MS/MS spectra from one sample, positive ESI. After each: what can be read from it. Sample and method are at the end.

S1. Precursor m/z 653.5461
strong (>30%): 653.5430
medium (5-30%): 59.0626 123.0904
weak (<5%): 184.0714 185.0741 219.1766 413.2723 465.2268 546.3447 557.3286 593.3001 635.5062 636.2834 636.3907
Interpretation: Ion formula probably C38H73N2O6+. Another ion of the same compound would help confirm this. Retention 2.3 min.

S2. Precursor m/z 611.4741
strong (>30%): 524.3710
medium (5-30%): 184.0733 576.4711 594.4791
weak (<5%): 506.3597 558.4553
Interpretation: Ion formula probably C32H67O10+. Another ion of the same compound would help confirm this. Some main peaks are unassigned, so the spectrum may be mixed. Retention 2.4 min.

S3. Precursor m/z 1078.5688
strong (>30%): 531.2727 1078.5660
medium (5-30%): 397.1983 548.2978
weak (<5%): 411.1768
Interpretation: Ion formula probably C66H80NO12+. Another ion of the same compound would help confirm this. Some main peaks are unassigned, so the spectrum may be mixed. Retention 2.6 min.

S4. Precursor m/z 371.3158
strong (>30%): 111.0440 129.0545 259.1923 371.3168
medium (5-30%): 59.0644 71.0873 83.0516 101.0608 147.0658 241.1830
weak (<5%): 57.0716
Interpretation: Ion formula probably C22H43O4+. This scan alone may not settle the call. Confidence 0.87. Retention 2.3 min.
Fragment ions: 101.0608 = C5H9O2+; 111.0440 = C6H7O2+; 129.0545 = C6H9O3+; 147.0658 = C6H11O4+; 371.3168 = C22H43O4+ (precursor)

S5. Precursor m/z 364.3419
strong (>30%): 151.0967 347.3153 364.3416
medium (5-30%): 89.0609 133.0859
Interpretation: [M+NH4]+ of C20H42O4; probably 2-[2-(2-tetradecoxyethoxy)ethoxy]ethanol, CCCCCCCCCCCCCCOCCOCCOCCO or a near isomer. Class: Organooxygen compounds. Confidence 0.72. Retention 2.6 min.
Ranked candidates for C20H42O4 [M+NH4]+: 2-[2-(2-tetradecoxyethoxy)ethoxy]ethanol, CCCCCCCCCCCCCCOCCOCCOCCO: 0.72; something else: 0.28
Fragment ions: 151.0967 = C6H15O4+; 347.3153 = C20H43O4+ (loss of NH3); 364.3416 = C20H46NO4+ (precursor)

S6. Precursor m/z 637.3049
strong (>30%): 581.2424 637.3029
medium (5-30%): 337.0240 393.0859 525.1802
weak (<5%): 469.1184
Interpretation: Ion formula probably C33H51O8P2+. Another ion of the same compound would help confirm this. Confidence 0.76. Retention 2.5 min.
Fragment ions: 393.0859 = C15H23O8P2+; 469.1184 = C21H27O8P2+; 525.1802 = C25H35O8P2+; 581.2424 = C29H43O8P2+ (loss of C4H8); 637.3029 = C33H51O8P2+ (precursor)

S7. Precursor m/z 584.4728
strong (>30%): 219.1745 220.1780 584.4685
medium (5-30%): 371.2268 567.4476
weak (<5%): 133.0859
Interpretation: [M+NH4]+ of C30H62O9; a weak lead is CCCCCCCCCCCCCCOCCOCCOCCOCCOCCOCCOCCOCCO or something close to it. Class: Organooxygen compounds. This scan alone may not settle the call. Confidence 0.64. Retention 2.4 min.
Ranked candidates for C30H62O9 [M+NH4]+: CCCCCCCCCCCCCCOCCOCCOCCOCCOCCOCCOCCOCCO: 0.64; something else: 0.36
Fragment ions: 133.0859 = C6H13O3+; 219.1745 = C15H23O+; 371.2268 = C16H35O9+; 567.4476 = C30H63O9+ (loss of NH3); 584.4685 = C30H66NO9+ (precursor)

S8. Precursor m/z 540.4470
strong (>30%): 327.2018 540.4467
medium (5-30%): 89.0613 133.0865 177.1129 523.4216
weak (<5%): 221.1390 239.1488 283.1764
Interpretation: C28H62NO8+; most likely C28H58O8 as [M+NH4]+. No structure assigned. Confidence 0.87. Retention 2.3 min.
Ranked candidates for C28H58O8 [M+NH4]+: CCCCCCCCCCCCCCOCCOCCOCCOCCOCCOCCOCCO: 0.26; CCCCCCCCCCCCC(C)OCCOCCOCCOCCOCCOCCOCCO (in silico): 0.06; something else: 0.68
Fragment ions: 283.1764 = C12H27O7+; 327.2018 = C14H31O8+; 523.4216 = C28H59O8+ (loss of NH3); 540.4467 = C28H62NO8+ (precursor)

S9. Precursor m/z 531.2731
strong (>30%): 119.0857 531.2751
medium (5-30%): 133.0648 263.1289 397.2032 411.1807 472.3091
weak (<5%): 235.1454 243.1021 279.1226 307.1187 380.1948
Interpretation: Fragments with one fitting formula: 119.0857 C9H11+. Candidate ion formulas, none certain: C25H43N2O8S+ (91% of fragment height). Retention 2.4 min.

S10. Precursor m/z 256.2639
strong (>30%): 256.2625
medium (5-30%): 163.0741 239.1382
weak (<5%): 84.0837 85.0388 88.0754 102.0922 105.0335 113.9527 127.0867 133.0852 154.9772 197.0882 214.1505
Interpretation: Ion formula probably C16H34NO+. Retention 2.4 min.

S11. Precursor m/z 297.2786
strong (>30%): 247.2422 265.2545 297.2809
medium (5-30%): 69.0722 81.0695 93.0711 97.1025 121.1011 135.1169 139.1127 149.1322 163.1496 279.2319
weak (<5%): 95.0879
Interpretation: The ion is C19H37O2+. Class: Fatty Acyls. Confidence 0.99. Retention 2.4 min.
Fragment ions: 81.0695 = C6H9+; 121.1011 = C9H13+; 135.1169 = C10H15+; 139.1127 = C9H15O+; 149.1322 = C11H17+; 247.2422 = C18H31+ (loss of CH6O2); 265.2545 = C18H33O+ (loss of CH4O); 297.2809 = C19H37O2+ (precursor)

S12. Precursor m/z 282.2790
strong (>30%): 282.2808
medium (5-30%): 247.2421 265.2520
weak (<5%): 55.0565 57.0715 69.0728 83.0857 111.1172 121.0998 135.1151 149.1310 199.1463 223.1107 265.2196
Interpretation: The ion is C18H36NO+. Retention 2.6 min.

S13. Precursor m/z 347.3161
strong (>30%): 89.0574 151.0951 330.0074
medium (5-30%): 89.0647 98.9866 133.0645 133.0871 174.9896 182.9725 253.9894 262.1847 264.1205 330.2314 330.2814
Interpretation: Ion formula probably C20H43O4+. This scan alone may not settle the call. Retention 2.6 min.

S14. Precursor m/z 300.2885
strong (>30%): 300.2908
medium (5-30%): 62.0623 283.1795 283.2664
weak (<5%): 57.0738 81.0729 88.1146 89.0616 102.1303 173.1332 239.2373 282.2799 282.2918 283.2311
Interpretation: The ion is C18H38NO2+. This scan alone may not settle the call. Retention 2.3 min.

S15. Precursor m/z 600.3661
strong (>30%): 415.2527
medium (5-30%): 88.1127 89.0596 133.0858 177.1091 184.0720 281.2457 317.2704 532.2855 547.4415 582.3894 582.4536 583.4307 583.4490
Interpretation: Ion formula probably C31H55NO8P+. Retention 2.4 min.

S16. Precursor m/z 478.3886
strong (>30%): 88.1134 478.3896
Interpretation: The ion is C29H52NO4+. This scan alone may not settle the call. Retention 2.5 min.

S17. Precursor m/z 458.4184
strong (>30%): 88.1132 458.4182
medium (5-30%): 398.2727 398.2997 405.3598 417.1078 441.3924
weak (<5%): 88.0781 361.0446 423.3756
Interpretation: Fragments with one fitting formula: 88.1132 C5H14N+. Candidate ion formulas, none certain: C27H56NO4+ (38% of fragment height). Retention 2.3 min.

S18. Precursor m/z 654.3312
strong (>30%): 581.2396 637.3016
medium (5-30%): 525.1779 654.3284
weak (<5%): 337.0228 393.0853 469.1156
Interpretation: [M+NH4]+ of C33H50O8P2; best candidate, uncertain: CC(C)(C)c1ccc(OP2(=O)OCC3(CO2)COP(=O)(Oc2ccc(C(C)(C)C)cc2C(C)(C)C)OC3)c(C(C)(C)C)c1. Confidence 0.63. Retention 2.5 min.
Ranked candidates for C33H50O8P2 [M+NH4]+: CC(C)(C)c1ccc(OP2(=O)OCC3(CO2)COP(=O)(Oc2ccc(C(C)(C)C)cc2C(C)(C)C)OC3)c(C(C)(C)C)c1: 0.63; something else: 0.37
Fragment ions: 393.0853 = C15H23O8P2+; 525.1779 = C25H35O8P2+; 581.2396 = C29H43O8P2+ (loss of C4H11N); 637.3016 = C33H51O8P2+ (loss of NH3); 654.3284 = C33H54NO8P2+ (precursor)

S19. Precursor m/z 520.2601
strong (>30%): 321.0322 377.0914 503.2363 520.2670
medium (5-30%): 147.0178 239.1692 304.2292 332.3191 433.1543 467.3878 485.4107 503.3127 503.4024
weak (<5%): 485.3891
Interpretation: Precursor loses NH3 to 503.2363. Candidate ion formulas, none certain: C28H39N3NaO3S+ (63% of fragment height). Retention 2.5 min.

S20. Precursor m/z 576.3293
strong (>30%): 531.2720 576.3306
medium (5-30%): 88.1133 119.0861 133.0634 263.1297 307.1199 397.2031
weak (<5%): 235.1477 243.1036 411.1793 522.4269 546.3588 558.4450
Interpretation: Precursor loses C2H7N to 531.2720. Fragments with one fitting formula: 119.0861 C9H11+. Retention 2.4 min.

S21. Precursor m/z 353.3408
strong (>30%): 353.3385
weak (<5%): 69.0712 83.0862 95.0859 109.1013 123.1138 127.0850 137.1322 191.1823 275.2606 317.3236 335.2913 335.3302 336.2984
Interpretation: Precursor loses H2O to 335.3302. Fragments with one fitting formula: 137.1322 C10H17+, 109.1013 C8H13+, 95.0859 C7H11+, 83.0862 C6H11+. Retention 2.7 min.

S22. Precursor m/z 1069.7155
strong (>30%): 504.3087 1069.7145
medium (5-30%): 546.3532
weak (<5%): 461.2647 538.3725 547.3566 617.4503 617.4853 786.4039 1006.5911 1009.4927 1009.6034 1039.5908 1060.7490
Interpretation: Tentatively the lipid LPC 18:0 (C26H54NO7P, [2M+Na]+). Another ion of the same compound would help confirm this. Confidence 0.50. Retention 2.4 min.

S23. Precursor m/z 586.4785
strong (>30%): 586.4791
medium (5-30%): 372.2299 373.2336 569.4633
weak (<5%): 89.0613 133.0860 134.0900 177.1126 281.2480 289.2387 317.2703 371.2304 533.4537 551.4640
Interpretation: Ion formula probably C30H66NO9+. The selected precursor is its M+2 isotope peak. Retention 2.3 min.

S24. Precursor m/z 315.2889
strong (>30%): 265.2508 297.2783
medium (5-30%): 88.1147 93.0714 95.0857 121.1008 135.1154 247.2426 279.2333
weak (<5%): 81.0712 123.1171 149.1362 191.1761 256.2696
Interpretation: [M+H]+ of C19H38O3; a weak lead is Octadecanoic acid, 7-hydroxy-, methyl ester, CCCCCCCCCCCC(O)CCCCCC(=O)OC or something close to it. Class: Fatty Acyls. Confidence 0.52. Retention 2.4 min.
Ranked candidates for C19H38O3 [M+H]+: methyl 11-hydroxyoctadecanoate, CCCCCCCC(O)CCCCCCCCCC(=O)OC: 0.09; methyl 13-hydroxyoctadecanoate, CCCCCC(O)CCCCCCCCCCCC(=O)OC: 0.06; methyl 6-hydroxyoctadecanoate, CCCCCCCCCCCCC(O)CCCCC(=O)OC: 0.05; Octadecanoic acid, 7-hydroxy-, methyl ester, CCCCCCCCCCCC(O)CCCCCC(=O)OC: 0.05; methyl (9R)-9-hydroxyoctadecanoate, CCCCCCCCCC(O)CCCCCCCC(=O)OC: 0.04; something else: 0.71
Fragment ions: 95.0857 = C7H11+; 121.1008 = C9H13+; 123.1171 = C9H15+; 247.2426 = C18H31+ (loss of CH8O3); 265.2508 = C18H33O+ (loss of CH6O2); 297.2783 = C19H37O2+ (loss of H2O)

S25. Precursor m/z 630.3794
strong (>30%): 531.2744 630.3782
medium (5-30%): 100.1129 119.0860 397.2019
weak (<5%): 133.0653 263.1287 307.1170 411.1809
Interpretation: Fragments with one fitting formula: 119.0860 C9H11+, 100.1129 C6H14N+. Candidate ion formulas, none certain: C39H52NO6+ (100% of fragment height). Retention 2.6 min.

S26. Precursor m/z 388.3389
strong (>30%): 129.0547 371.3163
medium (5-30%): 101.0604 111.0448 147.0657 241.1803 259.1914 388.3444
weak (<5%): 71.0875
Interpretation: [M+NH4]+ of C22H42O4, probably Di(2-ethylhexyl) adipate, CCCCC(CC)COC(=O)CCCCC(=O)OCC(CC)CCCC. Class: Fatty Acyls. Confidence 0.85. Retention 2.3 min.
Ranked candidates for C22H42O4 [M+NH4]+: Di(2-ethylhexyl) adipate, CCCCC(CC)COC(=O)CCCCC(=O)OCC(CC)CCCC: 0.85; Dioctyl adipate, CCCCCCCCOC(=O)CCCCC(=O)OCCCCCCCC: 0.07; something else: 0.08
Fragment ions: 101.0604 = C5H9O2+; 111.0448 = C6H7O2+; 129.0547 = C6H9O3+; 147.0657 = C6H11O4+; 259.1914 = C14H27O4+ (piece *OC(=O)CCCCC(=O)OCC(CC)CCCC); 371.3163 = C22H43O4+ (loss of NH3); 388.3444 = C22H46NO4+ (precursor)

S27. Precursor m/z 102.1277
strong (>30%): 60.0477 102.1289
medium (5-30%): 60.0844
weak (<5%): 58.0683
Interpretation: Ion formula probably C6H16N+. Retention 2.5 min.

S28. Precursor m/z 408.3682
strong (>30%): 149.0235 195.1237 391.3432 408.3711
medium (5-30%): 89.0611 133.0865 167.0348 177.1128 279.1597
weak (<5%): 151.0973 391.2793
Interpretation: [M+NH4]+ of C22H46O5; a weak lead is 2-[2-[2-(2-tetradecoxyethoxy)ethoxy]ethoxy]ethanol, CCCCCCCCCCCCCCOCCOCCOCCOCCO or something close to it. Class: Organooxygen compounds. Confidence 0.62. Retention 2.5 min.
Ranked candidates for C22H46O5 [M+NH4]+: 2-[2-[2-(2-tetradecoxyethoxy)ethoxy]ethoxy]ethanol, CCCCCCCCCCCCCCOCCOCCOCCOCCO: 0.62; something else: 0.38
Fragment ions: 195.1237 = C8H19O5+; 391.3432 = C22H47O5+ (loss of NH3); 408.3711 = C22H50NO5+ (precursor)

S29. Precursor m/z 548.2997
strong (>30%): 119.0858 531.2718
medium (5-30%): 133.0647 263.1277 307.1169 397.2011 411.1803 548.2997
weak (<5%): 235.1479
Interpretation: C33H42NO6+; most likely C33H38O6 as [M+NH4]+. No structure assigned. Confidence 0.90. Retention 2.5 min.
Fragment ions: 119.0858 = C9H11+; 133.0647 = C9H9O+; 235.1479 = C18H19+; 263.1277 = C15H19O4+; 307.1169 = C16H19O6+; 397.2011 = C24H29O5+; 411.1803 = C24H27O6+; 531.2718 = C33H39O6+ (loss of NH3); 548.2997 = C33H42NO6+ (precursor)

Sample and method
Organism: Homo sapiens
Study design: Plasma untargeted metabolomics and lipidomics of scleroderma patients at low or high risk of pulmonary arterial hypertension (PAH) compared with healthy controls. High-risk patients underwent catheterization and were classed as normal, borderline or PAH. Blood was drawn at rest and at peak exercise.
Sample metadata: method: reversed-phase LC-MS, positive mode, QTOF; treatment: peak exercise; clinical group: scleroderma, high risk, normal pulmonary pressures; material: plasma
Data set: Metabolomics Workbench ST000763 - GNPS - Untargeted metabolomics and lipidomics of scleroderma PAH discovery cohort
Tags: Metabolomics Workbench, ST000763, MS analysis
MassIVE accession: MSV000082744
